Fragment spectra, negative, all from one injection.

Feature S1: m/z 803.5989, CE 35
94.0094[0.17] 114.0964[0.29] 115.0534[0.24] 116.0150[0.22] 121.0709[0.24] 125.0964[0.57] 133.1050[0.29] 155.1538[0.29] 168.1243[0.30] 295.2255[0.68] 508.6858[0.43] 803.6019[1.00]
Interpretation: The ion is C48H83O9-. This scan alone may not settle the call. Elutes at 304 s.

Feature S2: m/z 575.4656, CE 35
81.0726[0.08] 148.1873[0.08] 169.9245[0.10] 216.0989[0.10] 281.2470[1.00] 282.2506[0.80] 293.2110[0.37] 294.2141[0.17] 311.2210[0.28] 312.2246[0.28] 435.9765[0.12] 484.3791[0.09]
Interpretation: Likely formula C36H64O5 ([M-H]-, ion C36H63O5-). Elutes at 308 s.
Assigned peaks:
  311.2210 C18H31O4-
  293.2110 C18H29O3-
  281.2470 C18H33O2-
Possible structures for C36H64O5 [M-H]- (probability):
  13-[(Z)-octadec-9-enoyl]oxy-12-oxooctadec-9-enoic acid, CCCCCCCCC=CCCCCCCCC(=O)OC(CCCCC)C(=O)CC=CCCCCCCCC(=O)O (38%)
  not listed (62%)

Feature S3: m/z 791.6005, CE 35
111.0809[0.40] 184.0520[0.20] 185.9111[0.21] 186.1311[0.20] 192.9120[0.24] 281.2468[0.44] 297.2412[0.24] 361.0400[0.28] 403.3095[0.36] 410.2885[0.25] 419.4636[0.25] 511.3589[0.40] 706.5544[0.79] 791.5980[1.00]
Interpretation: Tentative composition C47H83O9-. This scan alone may not settle the call. Elutes at 306 s.
Assigned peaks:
  791.5980 C47H83O9- (precursor)
  511.3589 C29H51O7-
  419.4636 C30H59-
  297.2412 C18H33O3-
  281.2468 C18H33O2-
  111.0809 C7H11O-

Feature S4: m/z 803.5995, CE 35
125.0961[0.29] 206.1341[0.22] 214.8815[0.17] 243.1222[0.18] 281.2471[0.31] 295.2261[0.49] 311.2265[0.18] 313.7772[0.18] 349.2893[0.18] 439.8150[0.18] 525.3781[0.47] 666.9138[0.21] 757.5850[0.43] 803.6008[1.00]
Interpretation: The ion is C48H83O9-. This scan alone may not settle the call. Elutes at 313 s.

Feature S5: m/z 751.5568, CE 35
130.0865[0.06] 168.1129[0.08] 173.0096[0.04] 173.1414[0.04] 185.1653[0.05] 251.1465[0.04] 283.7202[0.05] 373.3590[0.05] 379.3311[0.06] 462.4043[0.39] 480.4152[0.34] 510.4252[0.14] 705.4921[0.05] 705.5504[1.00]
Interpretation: Tentative composition C41H75N4O8-. Elutes at 313 s.
Assigned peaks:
  705.5504 C40H73N4O6- loss of CH2O2
  462.4043 C28H52N3O2-
  373.3590 C25H45N2-
  185.1653 C10H21N2O-
  168.1129 C8H14N3O-
  130.0865 C6H12NO2-

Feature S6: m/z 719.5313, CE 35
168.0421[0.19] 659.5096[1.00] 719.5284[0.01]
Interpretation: Tentative composition C38H76N2O8P-. Elutes at 315 s.
Assigned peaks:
  719.5284 C38H76N2O8P- (precursor)
  659.5096 C36H72N2O6P- loss of C2H4O2
  168.0421 C4H11NO4P-

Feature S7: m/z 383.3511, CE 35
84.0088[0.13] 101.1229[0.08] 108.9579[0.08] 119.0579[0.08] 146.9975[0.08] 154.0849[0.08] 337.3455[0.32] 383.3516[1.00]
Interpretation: Tentative composition C24H47O3-. This scan alone may not settle the call. Elutes at 302 s.

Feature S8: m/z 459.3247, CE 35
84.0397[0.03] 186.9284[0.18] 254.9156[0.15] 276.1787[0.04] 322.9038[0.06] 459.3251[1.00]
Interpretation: Tentative composition C32H43O2-. Another ion of the same compound would help confirm this. Elutes at 319 s.

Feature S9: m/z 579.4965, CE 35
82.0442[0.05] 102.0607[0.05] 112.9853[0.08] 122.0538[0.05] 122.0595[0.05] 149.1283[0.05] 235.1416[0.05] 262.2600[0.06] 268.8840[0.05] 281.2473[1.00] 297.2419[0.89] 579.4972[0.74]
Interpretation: Tentative composition C36H67O5-. Elutes at 316 s.
Assigned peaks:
  579.4972 C36H67O5- (precursor)
  297.2419 C18H33O3-
  281.2473 C18H33O2-

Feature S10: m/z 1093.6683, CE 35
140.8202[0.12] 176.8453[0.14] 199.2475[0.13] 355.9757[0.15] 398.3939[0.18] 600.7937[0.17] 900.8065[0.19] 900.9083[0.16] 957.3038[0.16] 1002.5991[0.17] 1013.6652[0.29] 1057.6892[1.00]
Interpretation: Precursor loses HCl to 1057.6892, C3H9NO2 to 1002.5991. Elutes at 306 s.

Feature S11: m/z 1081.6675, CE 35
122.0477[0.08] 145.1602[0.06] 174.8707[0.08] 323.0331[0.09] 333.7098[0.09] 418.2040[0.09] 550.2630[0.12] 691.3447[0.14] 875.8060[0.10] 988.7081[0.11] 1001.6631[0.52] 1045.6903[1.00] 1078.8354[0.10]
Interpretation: Precursor loses HCl to 1045.6903. Elutes at 318 s.

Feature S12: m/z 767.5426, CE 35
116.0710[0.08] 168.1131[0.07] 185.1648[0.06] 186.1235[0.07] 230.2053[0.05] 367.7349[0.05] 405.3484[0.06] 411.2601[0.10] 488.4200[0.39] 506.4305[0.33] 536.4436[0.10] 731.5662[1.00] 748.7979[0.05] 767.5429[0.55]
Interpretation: Precursor loses HCl to 731.5662. Elutes at 305 s.

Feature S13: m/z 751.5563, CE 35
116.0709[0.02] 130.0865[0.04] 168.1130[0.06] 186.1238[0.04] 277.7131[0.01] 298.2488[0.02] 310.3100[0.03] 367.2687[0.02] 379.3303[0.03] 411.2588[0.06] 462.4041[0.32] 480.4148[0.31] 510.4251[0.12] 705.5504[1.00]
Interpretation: Tentative composition C41H75N4O8-. Elutes at 310 s.
Assigned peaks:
  705.5504 C40H73N4O6- loss of CH2O2
  462.4041 C28H52N3O2-
  411.2588 C20H35N4O5-
  168.1130 C8H14N3O-
  130.0865 C6H12NO2-

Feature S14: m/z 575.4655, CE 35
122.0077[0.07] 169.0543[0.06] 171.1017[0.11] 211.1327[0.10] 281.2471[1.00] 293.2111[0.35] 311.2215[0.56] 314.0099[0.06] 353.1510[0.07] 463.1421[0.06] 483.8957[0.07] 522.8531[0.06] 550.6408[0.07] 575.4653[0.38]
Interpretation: Tentative composition C36H63O5-. Elutes at 316 s.
Assigned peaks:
  575.4653 C36H63O5- (precursor)
  311.2215 C18H31O4-
  293.2111 C18H29O3-
  281.2471 C18H33O2-
  211.1327 C12H19O3-
  171.1017 C9H15O3-

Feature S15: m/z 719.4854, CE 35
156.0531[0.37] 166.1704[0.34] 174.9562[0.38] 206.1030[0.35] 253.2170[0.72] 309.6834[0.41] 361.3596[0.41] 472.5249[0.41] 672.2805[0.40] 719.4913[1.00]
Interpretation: Tentative composition C38H72O10P-. Elutes at 304 s.

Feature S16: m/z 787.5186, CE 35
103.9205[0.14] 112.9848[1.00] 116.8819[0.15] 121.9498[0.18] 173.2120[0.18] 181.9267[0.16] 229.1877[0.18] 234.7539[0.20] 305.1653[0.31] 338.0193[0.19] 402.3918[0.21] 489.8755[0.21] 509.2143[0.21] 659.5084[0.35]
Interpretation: Tentative composition C39H77N2NaO10P-. Another ion of the same compound would help confirm this. Elutes at 321 s.

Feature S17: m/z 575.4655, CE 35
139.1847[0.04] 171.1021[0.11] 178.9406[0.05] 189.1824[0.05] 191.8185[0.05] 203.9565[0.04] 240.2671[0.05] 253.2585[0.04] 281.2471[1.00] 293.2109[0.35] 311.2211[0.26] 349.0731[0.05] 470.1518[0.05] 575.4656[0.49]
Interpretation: Tentative composition C36H63O5-. Elutes at 305 s.
Assigned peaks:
  575.4656 C36H63O5- (precursor)
  311.2211 C18H31O4-
  293.2109 C18H29O3-
  281.2471 C18H33O2-
  171.1021 C9H15O3-

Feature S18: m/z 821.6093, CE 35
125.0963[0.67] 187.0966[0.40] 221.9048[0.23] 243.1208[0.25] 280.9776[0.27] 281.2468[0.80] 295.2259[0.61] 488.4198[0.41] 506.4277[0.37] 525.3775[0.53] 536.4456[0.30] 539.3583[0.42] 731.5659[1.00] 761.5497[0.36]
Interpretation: Tentative composition C48H85O10-. Elutes at 311 s.
Assigned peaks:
  761.5497 C45H77O9- loss of C3H8O
  539.3583 C30H51O8-
  525.3775 C30H53O7-
  295.2259 C18H31O3-
  281.2468 C18H33O2-
  243.1208 C12H19O5-
  187.0966 C9H15O4-
  125.0963 C8H13O-

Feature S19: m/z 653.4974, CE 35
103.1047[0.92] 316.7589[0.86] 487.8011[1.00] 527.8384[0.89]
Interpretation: Tentative composition C38H69O8-. This scan alone may not settle the call. Much of the strong signal is not assigned to this ion. Elutes at 319 s.

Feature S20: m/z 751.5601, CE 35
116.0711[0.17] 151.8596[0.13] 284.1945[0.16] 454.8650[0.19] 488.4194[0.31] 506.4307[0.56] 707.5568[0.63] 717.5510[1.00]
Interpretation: Candidate ion formulas, none certain: C41H75N4O8-, score 0.08. Elutes at 304 s.

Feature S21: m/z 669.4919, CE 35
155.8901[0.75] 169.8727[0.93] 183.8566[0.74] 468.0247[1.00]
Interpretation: Tentative composition C38H69O9-. Another ion of the same compound would help confirm this. Much of the strong signal is not assigned to this ion. Elutes at 306 s.

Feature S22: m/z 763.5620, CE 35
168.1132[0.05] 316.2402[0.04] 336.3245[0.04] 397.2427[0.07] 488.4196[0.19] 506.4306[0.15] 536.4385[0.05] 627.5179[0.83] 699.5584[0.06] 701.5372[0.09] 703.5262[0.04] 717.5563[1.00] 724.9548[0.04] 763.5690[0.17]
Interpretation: Tentative composition C40H80N2O9P-. This scan alone may not settle the call. Elutes at 302 s.
Assigned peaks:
  717.5563 C39H78N2O7P- loss of CH2O2
  703.5262 C39H76O8P- loss of CH4N2O
  506.4306 C28H61NO4P-
  488.4196 C28H59NO3P-
  336.3245 C22H42NO-

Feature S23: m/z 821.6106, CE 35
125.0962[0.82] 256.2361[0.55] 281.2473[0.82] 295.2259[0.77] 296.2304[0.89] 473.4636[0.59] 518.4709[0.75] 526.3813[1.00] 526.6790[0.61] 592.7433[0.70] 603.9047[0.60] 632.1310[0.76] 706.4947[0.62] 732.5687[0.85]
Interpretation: Tentative composition C48H85O10-. Elutes at 307 s.
Assigned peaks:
  295.2259 C18H31O3-
  281.2473 C18H33O2-
  125.0962 C8H13O-

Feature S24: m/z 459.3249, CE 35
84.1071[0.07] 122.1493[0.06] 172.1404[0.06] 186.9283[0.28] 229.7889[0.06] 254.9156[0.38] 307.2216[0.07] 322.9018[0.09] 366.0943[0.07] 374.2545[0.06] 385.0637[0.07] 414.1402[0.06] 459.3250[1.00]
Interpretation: Tentative composition C32H43O2-. Another ion of the same compound would help confirm this. The spectrum may be mixed. Elutes at 313 s.

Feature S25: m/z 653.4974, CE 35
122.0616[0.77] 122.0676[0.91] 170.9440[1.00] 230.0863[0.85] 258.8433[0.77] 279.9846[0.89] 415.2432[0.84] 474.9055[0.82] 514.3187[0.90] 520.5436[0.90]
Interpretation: Tentative composition C38H69O8-. This scan alone may not settle the call. Much of the strong signal is not assigned to this ion. Elutes at 316 s.

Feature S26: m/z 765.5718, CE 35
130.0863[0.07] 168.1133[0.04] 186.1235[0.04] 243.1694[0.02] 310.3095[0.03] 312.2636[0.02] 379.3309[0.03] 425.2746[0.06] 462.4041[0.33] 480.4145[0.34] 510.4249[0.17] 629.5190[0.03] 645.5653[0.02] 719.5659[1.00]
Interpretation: Tentative composition C42H77N4O8-. Elutes at 322 s.
Assigned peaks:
  719.5659 C41H75N4O6- loss of CH2O2
  462.4041 C28H52N3O2-
  425.2746 C21H37N4O5-
  186.1235 C8H16N3O2-
  168.1133 C8H14N3O-
  130.0863 C6H12NO2-

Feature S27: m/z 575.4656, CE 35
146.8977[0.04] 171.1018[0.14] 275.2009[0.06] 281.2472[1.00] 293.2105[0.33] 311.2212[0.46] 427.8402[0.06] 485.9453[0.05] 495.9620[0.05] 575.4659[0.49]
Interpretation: Tentative composition C36H63O5-. Likely class: Fatty Acyls. Elutes at 320 s.
Assigned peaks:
  575.4659 C36H63O5- (precursor)
  311.2212 C18H31O4-
  293.2105 C18H29O3-
  281.2472 C18H33O2-
  275.2009 C18H27O2-
  171.1018 C9H15O3-

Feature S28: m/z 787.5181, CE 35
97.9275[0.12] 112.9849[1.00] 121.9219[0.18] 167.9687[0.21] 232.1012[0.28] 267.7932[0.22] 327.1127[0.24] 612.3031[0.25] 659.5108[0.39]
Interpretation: Tentative composition C39H77N2NaO10P-. Another ion of the same compound would help confirm this. Elutes at 315 s.
Assigned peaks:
  167.9687 C2H3NO6P-
  112.9849 C2H2NaO4-

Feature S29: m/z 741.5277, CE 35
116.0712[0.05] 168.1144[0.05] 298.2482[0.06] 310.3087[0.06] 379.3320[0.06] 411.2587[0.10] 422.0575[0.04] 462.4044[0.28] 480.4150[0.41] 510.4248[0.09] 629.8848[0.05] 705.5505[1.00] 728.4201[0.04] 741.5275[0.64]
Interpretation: Precursor loses HCl to 705.5505. Elutes at 305 s.

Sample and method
Mass spectrometer: Obitrap ID-X Tribrid
Method: HILIC, negative ESI, metabolomics
Run type: pooled QC
This injection: material: Bone
Study: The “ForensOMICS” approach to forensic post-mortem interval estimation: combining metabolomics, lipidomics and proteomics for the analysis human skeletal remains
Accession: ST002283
